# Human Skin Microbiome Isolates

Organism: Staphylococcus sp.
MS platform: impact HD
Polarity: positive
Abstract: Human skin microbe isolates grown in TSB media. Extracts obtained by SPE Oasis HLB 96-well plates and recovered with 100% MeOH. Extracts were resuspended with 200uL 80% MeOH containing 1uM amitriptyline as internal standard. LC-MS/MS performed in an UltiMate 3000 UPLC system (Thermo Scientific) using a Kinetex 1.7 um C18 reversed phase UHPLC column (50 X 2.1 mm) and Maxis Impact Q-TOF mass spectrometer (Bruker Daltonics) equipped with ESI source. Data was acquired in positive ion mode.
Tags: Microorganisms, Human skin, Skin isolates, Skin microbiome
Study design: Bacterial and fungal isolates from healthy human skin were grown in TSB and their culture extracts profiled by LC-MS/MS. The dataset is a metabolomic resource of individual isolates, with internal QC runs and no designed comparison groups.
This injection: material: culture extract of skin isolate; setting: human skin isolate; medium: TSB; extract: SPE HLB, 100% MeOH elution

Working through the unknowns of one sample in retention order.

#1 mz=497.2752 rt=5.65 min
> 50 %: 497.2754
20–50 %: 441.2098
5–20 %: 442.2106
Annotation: Ion formula probably C26H34N8NaO+. A better scan would help confirm this.

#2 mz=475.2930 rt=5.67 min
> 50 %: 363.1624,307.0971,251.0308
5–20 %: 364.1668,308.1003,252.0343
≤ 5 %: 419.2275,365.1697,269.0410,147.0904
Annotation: Ion formula probably C26H35N8O+. Another ion of the same compound would help confirm this. Much of the strong signal is not assigned to this ion.

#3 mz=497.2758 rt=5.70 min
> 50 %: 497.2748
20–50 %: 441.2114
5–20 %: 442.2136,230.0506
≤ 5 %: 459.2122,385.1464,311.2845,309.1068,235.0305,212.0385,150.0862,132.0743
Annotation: Ion formula probably C26H34N8NaO+. A better scan would help confirm this.
Peak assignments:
- 441.2114 C22H26N8NaO+
- 497.2748 C26H34N8NaO+ (precursor)

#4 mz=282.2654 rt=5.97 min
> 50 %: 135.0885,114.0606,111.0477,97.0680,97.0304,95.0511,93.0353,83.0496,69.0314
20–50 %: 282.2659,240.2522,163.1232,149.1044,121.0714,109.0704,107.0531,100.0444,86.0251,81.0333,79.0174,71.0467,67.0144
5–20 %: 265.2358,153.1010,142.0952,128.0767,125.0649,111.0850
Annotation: Low-mass fragments fit 81.0333 C5H5O+, 79.0174 C5H3O+. No formula scored well. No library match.

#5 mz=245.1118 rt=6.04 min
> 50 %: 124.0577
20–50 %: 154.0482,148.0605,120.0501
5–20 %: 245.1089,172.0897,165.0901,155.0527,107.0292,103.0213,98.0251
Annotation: Losses from the precursor: C3H9NO2 to 154.0482. Low-mass fragments fit 148.0605 C5H10NO4+. No formula scored well. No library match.

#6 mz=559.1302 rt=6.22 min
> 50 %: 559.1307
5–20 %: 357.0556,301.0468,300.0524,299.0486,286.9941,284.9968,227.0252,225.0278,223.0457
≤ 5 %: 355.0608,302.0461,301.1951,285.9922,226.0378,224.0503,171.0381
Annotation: Ion formula probably C26H25ClN6NaO3S+. A better scan would help confirm this.
Structure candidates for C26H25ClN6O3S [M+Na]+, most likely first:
- N#CCCN(C1CCCC1)S(=O)(=O)c1ccc(Nc2ncc3c(n2)-c2ccc(Cl)cc2NC(=O)C3)cc1, p=0.08
- [C-]#[N+]CCN(C1CCCC1)S(=O)(=O)c1ccc(Nc2ncc3c(n2)-c2ccc(Cl)cc2NC(=O)C3)cc1, p=0.03
- none of these, p=0.89
Peak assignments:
- 285.9922 C10H6ClN5NaS+
- 286.9941 C10H5ClN4NaO3+
- 559.1307 C26H25ClN6NaO3S+ (precursor)

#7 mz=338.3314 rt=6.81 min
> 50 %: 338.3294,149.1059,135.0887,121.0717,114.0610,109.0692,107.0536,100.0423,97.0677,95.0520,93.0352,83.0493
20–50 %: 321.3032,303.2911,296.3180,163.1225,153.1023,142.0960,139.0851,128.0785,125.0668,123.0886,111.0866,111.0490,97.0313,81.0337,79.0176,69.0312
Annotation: Losses from the precursor: NH3 to 321.3032. Low-mass fragments fit 83.0493 C5H7O+, 81.0337 C5H5O+, 79.0176 C5H3O+. No formula scored well. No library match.

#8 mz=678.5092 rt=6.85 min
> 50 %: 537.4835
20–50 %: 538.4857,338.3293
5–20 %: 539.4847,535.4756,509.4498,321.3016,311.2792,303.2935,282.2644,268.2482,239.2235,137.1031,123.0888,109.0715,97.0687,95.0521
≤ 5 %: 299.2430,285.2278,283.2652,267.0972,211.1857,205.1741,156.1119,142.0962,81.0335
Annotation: Ion formula C36H73NO8P+; adduct and structure open. A better scan would help confirm this.

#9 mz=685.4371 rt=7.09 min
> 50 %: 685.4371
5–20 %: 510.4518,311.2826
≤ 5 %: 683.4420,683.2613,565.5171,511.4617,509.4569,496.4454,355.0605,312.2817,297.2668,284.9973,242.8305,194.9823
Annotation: Ion formula probably C37H67O7P2+. A better scan would help confirm this.

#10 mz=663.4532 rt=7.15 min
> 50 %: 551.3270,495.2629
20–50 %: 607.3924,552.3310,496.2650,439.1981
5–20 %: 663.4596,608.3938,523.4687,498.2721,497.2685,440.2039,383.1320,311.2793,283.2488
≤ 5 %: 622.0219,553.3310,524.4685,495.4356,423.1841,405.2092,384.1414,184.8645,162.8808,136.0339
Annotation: Ion formula C42H64O4P+; adduct and structure open. A better scan would help confirm this.

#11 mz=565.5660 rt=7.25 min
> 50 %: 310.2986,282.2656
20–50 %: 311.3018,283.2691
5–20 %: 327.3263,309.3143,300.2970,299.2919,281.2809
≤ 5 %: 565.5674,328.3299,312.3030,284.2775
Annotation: Candidate ion formulas, none certain: C36H73N2O2+ (53% of fragment height). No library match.

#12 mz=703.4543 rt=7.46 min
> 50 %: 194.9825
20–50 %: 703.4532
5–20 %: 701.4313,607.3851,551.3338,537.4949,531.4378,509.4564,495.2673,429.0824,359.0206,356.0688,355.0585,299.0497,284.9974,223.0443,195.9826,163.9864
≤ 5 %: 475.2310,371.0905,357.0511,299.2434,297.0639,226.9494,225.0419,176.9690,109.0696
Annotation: Ion formula probably C35H69NaO10P+.
Peak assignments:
- 284.9974 C5H11NaO10P+
- 509.4564 C32H61O4+
- 531.4378 C32H60NaO4+
- 703.4532 C35H69NaO10P+ (precursor)

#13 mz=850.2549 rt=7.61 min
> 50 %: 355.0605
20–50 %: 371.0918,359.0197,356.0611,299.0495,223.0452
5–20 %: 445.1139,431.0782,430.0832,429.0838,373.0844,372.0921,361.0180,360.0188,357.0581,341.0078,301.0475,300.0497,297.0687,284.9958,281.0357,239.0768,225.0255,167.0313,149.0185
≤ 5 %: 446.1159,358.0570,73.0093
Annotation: Ion formula probably C42H44NO18+. Another ion of the same compound would help confirm this.
Peak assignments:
- 223.0452 C7H11O8+
- 239.0768 C8H15O8+
- 281.0357 C5H13O13+
- 284.9958 C6H7NO12+•
- 300.0497 C15H10NO6+
- 358.0570 C17H12NO8+
- 360.0188 C12H10NO12+
- 361.0180 C16H9O10+
- 371.0918 C23H15O5+
- 372.0921 C15H18NO10+
- 429.0838 C24H15NO7+•
- 430.0832 C13H20NO15+
- 445.1139 C22H21O10+

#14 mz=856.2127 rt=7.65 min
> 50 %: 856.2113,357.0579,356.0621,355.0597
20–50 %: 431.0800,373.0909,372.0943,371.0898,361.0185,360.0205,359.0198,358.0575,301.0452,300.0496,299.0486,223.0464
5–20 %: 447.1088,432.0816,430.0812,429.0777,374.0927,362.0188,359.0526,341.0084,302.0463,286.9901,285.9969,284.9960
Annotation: Ion formula probably C42H40NaO18+. The selected precursor is its M+1 isotope peak.

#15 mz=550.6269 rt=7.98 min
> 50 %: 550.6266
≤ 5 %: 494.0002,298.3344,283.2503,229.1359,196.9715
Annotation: Likely inorganic or metal-containing ion. A better scan would help confirm this.

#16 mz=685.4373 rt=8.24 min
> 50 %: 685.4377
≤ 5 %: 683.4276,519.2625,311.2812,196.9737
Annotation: Ion formula C42H63NaO4P+; adduct and structure open. Another ion of the same compound would help confirm this.

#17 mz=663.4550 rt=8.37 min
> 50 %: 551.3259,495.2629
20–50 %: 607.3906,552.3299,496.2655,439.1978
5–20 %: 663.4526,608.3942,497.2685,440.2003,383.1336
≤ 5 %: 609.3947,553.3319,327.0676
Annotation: Ion formula C42H64O4P+; adduct and structure open. A better scan would help confirm this.

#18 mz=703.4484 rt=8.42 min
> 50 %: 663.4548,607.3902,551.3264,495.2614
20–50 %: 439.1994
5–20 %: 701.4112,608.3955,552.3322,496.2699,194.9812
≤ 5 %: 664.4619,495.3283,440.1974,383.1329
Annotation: Ion formula probably C42H65NaO5P+.
Peak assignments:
- 194.9812 C6H5NaO4P+
- 439.1994 C24H33NaO4P+
- 551.3264 C32H49NaO4P+
- 663.4548 C42H64O4P+

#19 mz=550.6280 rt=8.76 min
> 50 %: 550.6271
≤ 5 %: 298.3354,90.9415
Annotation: Likely inorganic or metal-containing ion. A better scan would help confirm this.
